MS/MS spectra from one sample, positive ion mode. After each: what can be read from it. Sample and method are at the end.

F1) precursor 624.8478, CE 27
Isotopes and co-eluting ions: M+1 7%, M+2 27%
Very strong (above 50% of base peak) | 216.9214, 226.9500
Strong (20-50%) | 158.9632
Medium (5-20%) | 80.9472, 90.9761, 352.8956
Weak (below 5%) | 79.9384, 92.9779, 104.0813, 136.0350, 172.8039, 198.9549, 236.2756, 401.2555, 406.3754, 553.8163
Reads as inorganic or metal-containing ion. Estimated probability 0.80. RT = 17.9 min

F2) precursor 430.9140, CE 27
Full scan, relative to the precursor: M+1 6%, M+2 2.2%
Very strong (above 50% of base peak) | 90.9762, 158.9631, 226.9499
Reads as inorganic or metal-containing ion. Estimated probability 0.80. RT = 18.0 min

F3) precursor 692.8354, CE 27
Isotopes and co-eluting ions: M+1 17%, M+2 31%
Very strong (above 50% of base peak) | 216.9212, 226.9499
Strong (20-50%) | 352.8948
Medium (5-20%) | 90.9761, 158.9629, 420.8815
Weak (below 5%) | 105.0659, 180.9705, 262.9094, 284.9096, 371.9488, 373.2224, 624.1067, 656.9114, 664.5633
Reads as inorganic or metal-containing ion. Estimated probability 0.80. RT = 17.9 min

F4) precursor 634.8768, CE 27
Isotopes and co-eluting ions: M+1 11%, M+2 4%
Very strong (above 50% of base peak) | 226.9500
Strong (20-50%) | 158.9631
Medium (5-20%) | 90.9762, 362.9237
Reads as inorganic or metal-containing ion. Estimated probability 0.80. RT = 18.0 min

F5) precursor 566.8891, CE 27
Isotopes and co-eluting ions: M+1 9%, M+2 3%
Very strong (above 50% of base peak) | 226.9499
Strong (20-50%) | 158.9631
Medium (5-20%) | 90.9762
Reads as inorganic or metal-containing ion. Estimated probability 0.80. RT = 18.0 min

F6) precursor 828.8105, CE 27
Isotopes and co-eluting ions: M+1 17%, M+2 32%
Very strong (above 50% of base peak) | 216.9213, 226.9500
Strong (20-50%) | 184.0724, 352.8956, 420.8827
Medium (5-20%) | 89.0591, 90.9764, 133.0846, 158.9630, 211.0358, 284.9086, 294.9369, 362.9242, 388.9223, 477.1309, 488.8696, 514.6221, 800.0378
Probably not a sample metabolite as such: salt cluster ion, C11H11O22ClNa13+. Estimated probability 0.66. RT = 18.0 min

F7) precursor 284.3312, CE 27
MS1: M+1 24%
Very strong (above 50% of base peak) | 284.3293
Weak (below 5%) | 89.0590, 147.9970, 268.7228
Best ion formula, uncertain: C19H42N+. RT = 18.0 min

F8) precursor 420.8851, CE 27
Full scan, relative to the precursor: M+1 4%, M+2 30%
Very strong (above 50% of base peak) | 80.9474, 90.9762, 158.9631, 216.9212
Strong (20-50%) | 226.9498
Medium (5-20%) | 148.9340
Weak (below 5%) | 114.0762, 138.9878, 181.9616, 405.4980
Reads as inorganic or metal-containing ion. Estimated probability 0.80. RT = 17.9 min

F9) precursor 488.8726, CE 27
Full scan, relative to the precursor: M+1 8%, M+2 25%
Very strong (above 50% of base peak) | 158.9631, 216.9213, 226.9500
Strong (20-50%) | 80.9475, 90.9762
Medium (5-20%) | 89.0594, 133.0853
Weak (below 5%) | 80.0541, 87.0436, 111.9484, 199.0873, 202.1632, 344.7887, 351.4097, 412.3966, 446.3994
Reads as inorganic or metal-containing ion. Estimated probability 0.80. RT = 17.9 min

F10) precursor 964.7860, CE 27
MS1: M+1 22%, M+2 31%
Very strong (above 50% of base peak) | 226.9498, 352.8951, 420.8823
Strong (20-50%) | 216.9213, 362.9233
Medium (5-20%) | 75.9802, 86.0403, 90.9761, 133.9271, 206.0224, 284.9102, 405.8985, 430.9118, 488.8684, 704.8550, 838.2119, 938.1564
Probably not a sample metabolite as such: salt cluster ion, C13H13O26ClNa15+. Estimated probability 0.94. RT = 18.0 min

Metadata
Source: Helicoverpa armigera
Mass spectrometer: Thermo Fusion Tribrid Orbitrap
Method: positive mode
Treatment: artificial diet (control)
Material: whole larvae
Medium: artificial diet
Time: mid response (12-24 h)
Sample: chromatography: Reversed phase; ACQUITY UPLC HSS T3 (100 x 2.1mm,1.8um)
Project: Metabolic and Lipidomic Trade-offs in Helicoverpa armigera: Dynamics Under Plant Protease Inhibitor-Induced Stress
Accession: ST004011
